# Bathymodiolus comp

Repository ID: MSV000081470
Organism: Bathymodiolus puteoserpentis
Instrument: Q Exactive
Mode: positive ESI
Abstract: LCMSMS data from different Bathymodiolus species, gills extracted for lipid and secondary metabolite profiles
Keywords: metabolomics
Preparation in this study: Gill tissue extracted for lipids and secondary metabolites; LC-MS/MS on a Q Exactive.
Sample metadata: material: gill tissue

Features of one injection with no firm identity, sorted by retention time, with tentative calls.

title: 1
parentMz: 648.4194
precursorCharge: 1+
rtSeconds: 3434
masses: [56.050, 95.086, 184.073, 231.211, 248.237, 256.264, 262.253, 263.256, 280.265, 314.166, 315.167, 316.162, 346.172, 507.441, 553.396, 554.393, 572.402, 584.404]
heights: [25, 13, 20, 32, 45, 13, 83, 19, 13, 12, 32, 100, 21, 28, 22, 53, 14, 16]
Neutral losses: CH2O2 + H2O to 584.404. Small ions: 95.086 C7H11+.

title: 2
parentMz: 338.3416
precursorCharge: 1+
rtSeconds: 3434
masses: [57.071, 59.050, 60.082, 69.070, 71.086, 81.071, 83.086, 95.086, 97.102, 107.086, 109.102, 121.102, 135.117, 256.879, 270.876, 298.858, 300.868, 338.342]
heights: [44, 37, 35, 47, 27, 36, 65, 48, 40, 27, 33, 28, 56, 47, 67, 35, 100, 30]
ion: ["C4H9+", "C3H7O+", "C3H10N+", "C5H9+", "C5H11+", "C6H9+", "C6H11+", "C7H11+", "C7H13+", "C8H11+", "C8H13+", "C9H13+", "C10H15+", null, null, null, null, "precursor"]
Composition C22H44NO+; not identified further.

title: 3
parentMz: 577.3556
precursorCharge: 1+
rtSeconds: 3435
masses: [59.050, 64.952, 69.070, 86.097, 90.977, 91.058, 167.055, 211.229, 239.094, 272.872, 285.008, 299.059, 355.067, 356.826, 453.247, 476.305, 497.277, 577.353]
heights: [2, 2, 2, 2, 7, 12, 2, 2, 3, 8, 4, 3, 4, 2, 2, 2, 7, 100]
Reads as siloxane background ion. This scan alone may not settle the call.
